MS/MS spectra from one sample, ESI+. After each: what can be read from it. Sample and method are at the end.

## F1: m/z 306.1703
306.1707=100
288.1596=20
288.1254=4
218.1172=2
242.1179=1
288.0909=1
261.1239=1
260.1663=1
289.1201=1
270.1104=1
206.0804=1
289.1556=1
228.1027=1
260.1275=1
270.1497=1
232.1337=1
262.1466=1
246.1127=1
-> C17H24NO4+; most likely C17H23NO4 as [M+H]+. No structure assigned. (p = 0.85). Eluted at 204 s.
Peaks: 218.1172: C13H16NO2+ (C4H8O2 lost) | 242.1179: C15H16NO2+ (C2H8O2 lost) | 288.1596: C17H22NO3+ (H2O lost) | 306.1707: C17H24NO4+ precursor

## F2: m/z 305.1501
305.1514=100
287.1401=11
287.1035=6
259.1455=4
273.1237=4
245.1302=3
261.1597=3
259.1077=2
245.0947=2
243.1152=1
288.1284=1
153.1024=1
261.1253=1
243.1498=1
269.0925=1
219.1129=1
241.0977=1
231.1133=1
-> Losses from the precursor: H2O to 287.1401, CH4O to 273.1237, CO2 to 261.1597, CH2O2 to 259.1455. Fragments with one fitting formula: 153.1024 C8H13N2O+. Eluted at 206 s.

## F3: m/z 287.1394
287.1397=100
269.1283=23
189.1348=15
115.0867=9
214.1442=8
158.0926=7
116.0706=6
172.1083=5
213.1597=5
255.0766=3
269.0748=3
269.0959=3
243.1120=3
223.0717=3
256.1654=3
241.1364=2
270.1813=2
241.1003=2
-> Composition C16H19N2O3+; not identified further. A better scan would help confirm this. Eluted at 209 s.

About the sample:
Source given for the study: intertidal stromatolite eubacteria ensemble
Mass spectrometer: Q Exactive
Preparation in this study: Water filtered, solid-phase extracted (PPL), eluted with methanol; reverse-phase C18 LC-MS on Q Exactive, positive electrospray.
Material: pool water (dissolved organic matter)
Method: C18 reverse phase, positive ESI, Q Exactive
Extract: methanol (100%)
Site: S1
Setting: stromatolite barrage pool
Data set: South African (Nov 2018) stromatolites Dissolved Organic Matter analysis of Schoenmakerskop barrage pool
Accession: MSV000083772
